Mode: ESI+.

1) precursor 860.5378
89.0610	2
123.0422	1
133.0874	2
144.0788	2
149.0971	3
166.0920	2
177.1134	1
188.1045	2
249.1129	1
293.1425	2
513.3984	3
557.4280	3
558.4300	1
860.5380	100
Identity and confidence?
Small ions: 149.0971 C10H13O+, 89.0610 C4H9O2+. Elutes at 615 s.

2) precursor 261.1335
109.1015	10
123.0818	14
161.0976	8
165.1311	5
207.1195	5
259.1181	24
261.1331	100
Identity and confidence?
Candidate ion formulas, none certain: C12H21O6+ 0.69. Top candidate: [M+H]+ of C12H20O6. If C12H21O6+: peaks explained: 161.0976 C11H13O+, 109.1015 C8H13+. Elutes at 593 s.

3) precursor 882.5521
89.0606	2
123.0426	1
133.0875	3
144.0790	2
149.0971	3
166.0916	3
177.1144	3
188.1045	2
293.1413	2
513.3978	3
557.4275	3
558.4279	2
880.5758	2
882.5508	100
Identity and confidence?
Small ions: 149.0971 C10H13O+, 89.0606 C4H9O2+. Elutes at 613 s.

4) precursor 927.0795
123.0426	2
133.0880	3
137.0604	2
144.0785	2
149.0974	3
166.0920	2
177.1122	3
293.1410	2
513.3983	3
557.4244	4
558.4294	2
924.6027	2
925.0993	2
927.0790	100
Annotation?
Small ions: 149.0974 C10H13O+. Elutes at 612 s.

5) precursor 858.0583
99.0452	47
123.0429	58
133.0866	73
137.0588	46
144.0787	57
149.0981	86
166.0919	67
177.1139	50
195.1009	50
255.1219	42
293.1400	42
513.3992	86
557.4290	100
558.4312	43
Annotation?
Small ions: 99.0452 C5H7O2+. Elutes at 616 s.

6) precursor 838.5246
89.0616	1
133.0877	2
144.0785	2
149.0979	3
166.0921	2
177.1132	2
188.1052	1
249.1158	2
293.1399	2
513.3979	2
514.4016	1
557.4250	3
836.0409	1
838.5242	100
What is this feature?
Unassigned. Elutes at 615 s.

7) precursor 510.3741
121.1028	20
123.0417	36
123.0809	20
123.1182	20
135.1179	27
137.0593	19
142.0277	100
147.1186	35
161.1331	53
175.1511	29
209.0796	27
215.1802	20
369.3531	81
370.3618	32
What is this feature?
Best ion formula, uncertain: C29H53NO4P+. This scan alone may not settle the call. Elutes at 498 s.
Assigned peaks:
- m/z 123.1182 C9H15+
- m/z 135.1179 C10H15+
- m/z 161.1331 C12H17+
- m/z 215.1802 C16H23+
- m/z 369.3531 C27H45+ loss of C2H8NO4P
Ranked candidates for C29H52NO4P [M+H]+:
- CC(C)CCCC(C)C1CCC2C3CC=C4CC(OP(=O)(O)OCCN)CCC4(C)C3CCC12C, p=0.14
- none of these, p=0.86

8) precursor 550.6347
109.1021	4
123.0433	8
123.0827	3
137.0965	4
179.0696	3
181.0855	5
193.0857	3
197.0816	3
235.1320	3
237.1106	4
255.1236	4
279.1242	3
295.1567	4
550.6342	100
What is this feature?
Small ions: 109.1021 C8H13+. Elutes at 599 s.

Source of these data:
Organism: Homo sapiens
Mass spectrometer: maXis
Method: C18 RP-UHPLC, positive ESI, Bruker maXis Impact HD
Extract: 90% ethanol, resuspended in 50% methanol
Material: feces (swab extract)
Project: feeding study
MassIVE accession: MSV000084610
